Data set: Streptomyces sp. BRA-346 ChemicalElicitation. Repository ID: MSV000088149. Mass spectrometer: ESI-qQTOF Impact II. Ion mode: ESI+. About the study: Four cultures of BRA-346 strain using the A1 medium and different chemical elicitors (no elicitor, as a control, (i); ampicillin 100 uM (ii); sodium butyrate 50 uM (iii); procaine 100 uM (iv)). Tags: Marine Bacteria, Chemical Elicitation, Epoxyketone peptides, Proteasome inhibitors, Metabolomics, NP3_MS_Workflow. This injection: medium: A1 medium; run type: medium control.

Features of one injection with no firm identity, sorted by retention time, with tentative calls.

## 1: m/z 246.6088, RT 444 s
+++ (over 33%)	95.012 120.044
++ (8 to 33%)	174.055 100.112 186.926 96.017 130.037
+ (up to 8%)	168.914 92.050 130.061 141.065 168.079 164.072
No formula scored well. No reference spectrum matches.

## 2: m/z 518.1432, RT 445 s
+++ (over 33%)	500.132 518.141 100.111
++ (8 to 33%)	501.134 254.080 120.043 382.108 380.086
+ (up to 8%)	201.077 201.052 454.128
Losses from the precursor: H2O to 500.132. Low-mass fragments fit 100.111 C6H14N+. No formula scored well. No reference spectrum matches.

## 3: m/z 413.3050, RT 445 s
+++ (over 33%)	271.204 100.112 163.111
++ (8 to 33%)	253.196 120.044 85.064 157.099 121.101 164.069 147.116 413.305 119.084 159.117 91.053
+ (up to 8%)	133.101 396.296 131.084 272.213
Ion formula probably C27H41O3+. (p = 0.64).
Possible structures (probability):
  C=C1CCC2(OC1)OC1CC3C4CC=C5CCCC(O)C5(C)C4CCC3(C)C1C2C as [M+H]+, p=0.10
  Episceptrumgenin, C=C1CCC2(OC1)OC1CC3C4CC=C5CC(O)CCC5(C)C4CCC3(C)C1C2C as [M+H]+, p=0.07
  C=C1CCC2(OC1)OC1CC3C4CC(=O)C5CCCCC5(C)C4CCC3(C)C1C2C as [M+H]+, p=0.05
  1beta-Hydroxycrabbogenin, C=C1CCC2(OC1)OC1CC3C4CCC5CC(O)CC(O)C5(C)C4CCC3(C)C1C2C as [M+H-H2O]+, p=0.03
  not listed, p=0.75
Peak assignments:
  413.305 C27H41O3+ (precursor)
  271.204 C19H27O+
  253.196 C19H25+
  163.111 C11H15O+
  159.117 C12H15+
  157.099 C12H13+
  147.116 C11H15+
  133.101 C10H13+
  131.084 C10H11+
  121.101 C9H13+
  119.084 C9H11+
  91.053 C7H7+
  85.064 C5H9O+

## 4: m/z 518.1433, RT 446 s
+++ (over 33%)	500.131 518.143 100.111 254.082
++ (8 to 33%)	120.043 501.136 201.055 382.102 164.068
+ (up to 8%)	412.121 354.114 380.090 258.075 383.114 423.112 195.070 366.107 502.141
Losses from the precursor: H2O to 500.131. Low-mass fragments fit 100.111 C6H14N+. Candidate ion formulas, none certain: C21H29NO12P+ 0.08. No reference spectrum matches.

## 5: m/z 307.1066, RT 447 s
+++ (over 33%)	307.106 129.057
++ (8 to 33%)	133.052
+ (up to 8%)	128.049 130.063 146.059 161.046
Tentatively methyl 4-(quinoline-4-carbonylamino)benzoate, COC(=O)c1ccc(NC(=O)c2ccnc3ccccc23)cc1 (C18H14N2O3, [M+H]+). (p = 0.67).
Possible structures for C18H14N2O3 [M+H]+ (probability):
  methyl 4-(quinoline-4-carbonylamino)benzoate, COC(=O)c1ccc(NC(=O)c2ccnc3ccccc23)cc1, p=0.67
  not listed, p=0.33
Peak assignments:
  307.106 C18H15N2O3+ (precursor)
  146.059 C9H8NO+
  128.049 C9H6N+

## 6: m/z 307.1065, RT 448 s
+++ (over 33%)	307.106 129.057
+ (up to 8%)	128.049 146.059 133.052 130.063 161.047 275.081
Tentatively methyl 4-(quinoline-4-carbonylamino)benzoate, COC(=O)c1ccc(NC(=O)c2ccnc3ccccc23)cc1 (C18H14N2O3, [M+H]+). (p = 0.67).
Possible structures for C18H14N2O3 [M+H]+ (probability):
  methyl 4-(quinoline-4-carbonylamino)benzoate, COC(=O)c1ccc(NC(=O)c2ccnc3ccccc23)cc1, p=0.67
  not listed, p=0.33
Peak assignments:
  307.106 C18H15N2O3+ (precursor)
  275.081 C17H11N2O2+
  146.059 C9H8NO+
  128.049 C9H6N+

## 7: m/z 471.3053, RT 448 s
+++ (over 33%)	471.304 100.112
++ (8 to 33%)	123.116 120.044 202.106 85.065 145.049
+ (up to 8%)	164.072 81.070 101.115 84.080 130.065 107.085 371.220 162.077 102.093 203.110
Low-mass fragments fit 130.065 C9H8N+, 123.116 C9H15+, 107.085 C8H11+, 100.112 C6H14N+, 84.080 C5H10N+, 81.070 C6H9+. No formula scored well. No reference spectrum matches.

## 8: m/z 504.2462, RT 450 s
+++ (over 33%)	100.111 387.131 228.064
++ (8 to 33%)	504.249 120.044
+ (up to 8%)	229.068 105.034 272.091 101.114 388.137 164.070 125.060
Ion formula probably C29H34N3O5+. (p = 0.51).
Peak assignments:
  504.249 C29H34N3O5+ (precursor)
  387.131 C23H19N2O4+
  272.091 C15H14NO4+
  228.064 C13H10NO3+
  164.070 C9H10NO2+
  125.060 C7H9O2+
  100.111 C6H14N+

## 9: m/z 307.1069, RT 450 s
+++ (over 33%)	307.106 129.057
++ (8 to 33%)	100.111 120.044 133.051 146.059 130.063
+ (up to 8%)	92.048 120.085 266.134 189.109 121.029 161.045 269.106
Tentatively methyl 4-(quinoline-4-carbonylamino)benzoate, COC(=O)c1ccc(NC(=O)c2ccnc3ccccc23)cc1 (C18H14N2O3, [M+H]+). This scan alone may not settle the call. (p = 0.60).
Possible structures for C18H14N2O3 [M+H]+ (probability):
  methyl 4-(quinoline-4-carbonylamino)benzoate, COC(=O)c1ccc(NC(=O)c2ccnc3ccccc23)cc1, p=0.60
  not listed, p=0.40
Peak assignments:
  307.106 C18H15N2O3+ (precursor)
  146.059 C9H8NO+
  121.029 C7H5O2+

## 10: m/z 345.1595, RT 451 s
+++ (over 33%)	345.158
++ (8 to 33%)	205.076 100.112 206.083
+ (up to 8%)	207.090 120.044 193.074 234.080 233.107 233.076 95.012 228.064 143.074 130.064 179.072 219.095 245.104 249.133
Low-mass fragments fit 130.064 C9H8N+, 100.112 C6H14N+, 95.012 C5H3O2+. Possible markers: 130.064 (indole methylene). Candidate ion formulas, none certain: C19H22FN2O3+ 0.30. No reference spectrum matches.

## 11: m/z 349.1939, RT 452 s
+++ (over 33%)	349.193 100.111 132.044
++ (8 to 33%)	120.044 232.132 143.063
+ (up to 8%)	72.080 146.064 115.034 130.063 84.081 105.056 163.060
Low-mass fragments fit 100.111 C6H14N+, 84.081 C5H10N+, 72.080 C4H10N+. No formula scored well. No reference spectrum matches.

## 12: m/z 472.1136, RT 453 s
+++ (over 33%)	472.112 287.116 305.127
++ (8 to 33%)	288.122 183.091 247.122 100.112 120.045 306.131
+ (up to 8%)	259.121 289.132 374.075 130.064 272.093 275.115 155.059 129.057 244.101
Low-mass fragments fit 130.064 C9H8N+, 100.112 C6H14N+. No formula scored well. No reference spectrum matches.

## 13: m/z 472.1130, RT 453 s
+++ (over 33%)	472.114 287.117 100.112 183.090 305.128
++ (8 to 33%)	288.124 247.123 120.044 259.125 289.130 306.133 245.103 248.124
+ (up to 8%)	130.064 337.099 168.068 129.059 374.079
Low-mass fragments fit 130.064 C9H8N+, 100.112 C6H14N+. No formula scored well. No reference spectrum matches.

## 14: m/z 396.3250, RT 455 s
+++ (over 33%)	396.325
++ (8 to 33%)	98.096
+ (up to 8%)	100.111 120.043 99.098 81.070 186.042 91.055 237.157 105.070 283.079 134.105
Ion formula probably C27H42NO+. This scan alone may not settle the call. (p = 0.86).
Possible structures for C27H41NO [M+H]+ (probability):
  CC1CCC(C(C)C2(C)CCC3C2=CCC2C3CC=C3C=C(O)CCC32C)NC1, p=0.07
  CC1CCC2C(C)C3CCC4C(=C3CN2C1)CC1C4CC=C2CC(O)CCC21C (in silico), p=0.04
  not listed, p=0.89
Peak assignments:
  396.325 C27H42NO+ (precursor)
  105.070 C8H9+
  100.111 C6H14N+
  98.096 C6H12N+
  91.055 C7H7+
  81.070 C6H9+

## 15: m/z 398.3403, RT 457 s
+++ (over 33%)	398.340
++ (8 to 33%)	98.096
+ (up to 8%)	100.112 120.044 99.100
Ion formula probably C27H44NO+. Class: Steroids and steroid derivatives. (p = 0.89).
Possible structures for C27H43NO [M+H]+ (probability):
  Veralinine, CC1CCC(C(C)C2(C)CCC3C2=CCC2C3CC=C3CC(O)CCC32C)NC1, p=0.10
  not listed, p=0.90
Peak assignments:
  398.340 C27H44NO+ (precursor)
  100.112 C6H14N+
  98.096 C6H12N+

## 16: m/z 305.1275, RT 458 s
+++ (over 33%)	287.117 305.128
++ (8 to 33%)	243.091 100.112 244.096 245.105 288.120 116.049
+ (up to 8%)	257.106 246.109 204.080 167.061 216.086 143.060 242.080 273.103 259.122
Ion formula probably C19H17N2O2+. (p = 0.69).
Peak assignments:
  305.128 C19H17N2O2+ (precursor)
  287.117 C19H15N2O+
  259.122 C18H15N2+
  257.106 C18H13N2+
  245.105 C17H13N2+
  243.091 C17H11N2+
  204.080 C15H10N+
  143.060 C9H7N2+
  116.049 C8H6N+

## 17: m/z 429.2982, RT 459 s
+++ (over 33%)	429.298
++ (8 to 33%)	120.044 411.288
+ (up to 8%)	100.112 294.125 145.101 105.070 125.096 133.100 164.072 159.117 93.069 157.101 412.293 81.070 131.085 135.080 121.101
Composition C27H41O4+; not identified further. (p = 0.97).
Peak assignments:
  429.298 C27H41O4+ (precursor)
  411.288 C27H39O3+
  159.117 C12H15+
  157.101 C12H13+
  145.101 C11H13+
  135.080 C9H11O+
  133.100 C10H13+
  131.085 C10H11+
  125.096 C8H13O+
  121.101 C9H13+
  105.070 C8H9+
  93.069 C7H9+
  81.070 C6H9+

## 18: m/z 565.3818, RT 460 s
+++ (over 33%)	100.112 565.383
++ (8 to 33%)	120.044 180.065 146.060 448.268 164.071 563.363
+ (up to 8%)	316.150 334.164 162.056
Ion formula probably C31H53N2O7+. Another ion of the same compound would help confirm this. (p = 0.66).
Peak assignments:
  565.383 C31H53N2O7+ (precursor)
  448.268 C25H38NO6+
  334.164 C18H24NO5+
  180.065 C9H10NO3+
  146.060 C9H8NO+
  100.112 C6H14N+

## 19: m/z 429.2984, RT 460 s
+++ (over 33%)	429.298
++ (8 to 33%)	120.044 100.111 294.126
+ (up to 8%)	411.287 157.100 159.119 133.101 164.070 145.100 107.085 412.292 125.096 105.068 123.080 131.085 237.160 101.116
Composition C27H41O4+; not identified further.

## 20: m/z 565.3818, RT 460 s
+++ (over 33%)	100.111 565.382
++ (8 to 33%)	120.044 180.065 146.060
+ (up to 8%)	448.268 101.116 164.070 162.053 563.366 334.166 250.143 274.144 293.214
Ion formula probably C31H53N2O7+. Another ion of the same compound would help confirm this. (p = 0.69).
Peak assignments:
  565.382 C31H53N2O7+ (precursor)
  448.268 C25H38NO6+
  274.144 C16H20NO3+
  250.143 C14H20NO3+
  180.065 C9H10NO3+
  164.070 C9H10NO2+
  162.053 C9H8NO2+
  146.060 C9H8NO+
  100.111 C6H14N+

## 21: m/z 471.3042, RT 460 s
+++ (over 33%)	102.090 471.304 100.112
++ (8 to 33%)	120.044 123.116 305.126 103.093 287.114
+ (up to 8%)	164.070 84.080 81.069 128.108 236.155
Ion C24H43N2O7+, likely [M+H]+ of C24H42N2O7; structure open. (p = 0.76).
Peak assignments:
  471.304 C24H43N2O7+ (precursor)
  164.070 C9H10NO2+
  123.116 C9H15+
  102.090 C5H12NO+
  100.112 C6H14N+
  84.080 C5H10N+
  81.069 C6H9+

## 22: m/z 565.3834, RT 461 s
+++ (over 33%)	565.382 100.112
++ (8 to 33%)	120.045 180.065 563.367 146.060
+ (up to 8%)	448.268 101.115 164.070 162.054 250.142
Low-mass fragments fit 100.112 C6H14N+. Candidate ion formulas, none certain: C31H53N2O7+ 0.10. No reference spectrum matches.

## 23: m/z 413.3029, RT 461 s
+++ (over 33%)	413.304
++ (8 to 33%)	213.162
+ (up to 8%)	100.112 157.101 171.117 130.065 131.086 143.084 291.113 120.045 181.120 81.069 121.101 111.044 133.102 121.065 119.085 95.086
Ion C27H41O3+, likely [M+H]+ of C27H40O3; structure open. (p = 0.73).
Possible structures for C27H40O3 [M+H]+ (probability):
  Calcipotriol, C=C1C(=CC=C2CCCC3(C)C2CCC3C(C)C=CC(O)C2CC2)CC(O)CC1O, p=0.32
  spirost-4-en-3-one, CC1CCC2(OC1)OC1CC3C4CCC5=CC(=O)CCC5(C)C4CCC3(C)C1C2C, p=0.15
  CC1COC23OC4CC5C6CCC7CC(=O)CCC7(C)C6CCC5(C)C4C2(C)C3C1, p=0.06
  C=C1C(=CC=C2CCCC3(C)C2CCC3C(C)CC#CC(C)(C)O)CC(O)CC1O, p=0.03
  not listed, p=0.44
Peak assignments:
  413.304 C27H41O3+ (precursor)
  213.162 C16H21+
  181.120 C11H17O2+
  171.117 C13H15+
  157.101 C12H13+
  143.084 C11H11+
  133.102 C10H13+
  131.086 C10H11+
  121.101 C9H13+
  121.065 C8H9O+
  119.085 C9H11+
  111.044 C6H7O2+
  95.086 C7H11+
  81.069 C6H9+

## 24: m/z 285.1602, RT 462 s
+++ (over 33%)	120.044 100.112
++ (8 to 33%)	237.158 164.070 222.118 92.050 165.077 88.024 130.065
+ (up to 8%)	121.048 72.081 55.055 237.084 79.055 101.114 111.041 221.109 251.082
Losses from the precursor: CH4S to 237.158. Low-mass fragments fit 130.065 C9H8N+, 100.112 C6H14N+, 92.050 C6H6N+, 79.055 C6H7+, 72.081 C4H10N+. Candidate ion formulas, none certain: C14H25N2O2S+ 0.33; C17H21N2O2+ 0.12. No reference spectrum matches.

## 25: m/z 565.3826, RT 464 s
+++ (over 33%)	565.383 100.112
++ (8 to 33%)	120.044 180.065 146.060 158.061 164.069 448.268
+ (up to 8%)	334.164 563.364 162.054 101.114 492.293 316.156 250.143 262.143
Ion formula probably C31H53N2O7+. Another ion of the same compound would help confirm this. (p = 0.72).
Peak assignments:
  565.383 C31H53N2O7+ (precursor)
  492.293 C27H42NO7+
  448.268 C25H38NO6+
  334.164 C18H24NO5+
  262.143 C15H20NO3+
  250.143 C14H20NO3+
  180.065 C9H10NO3+
  164.069 C9H10NO2+
  162.054 C9H8NO2+
  146.060 C9H8NO+
  100.112 C6H14N+
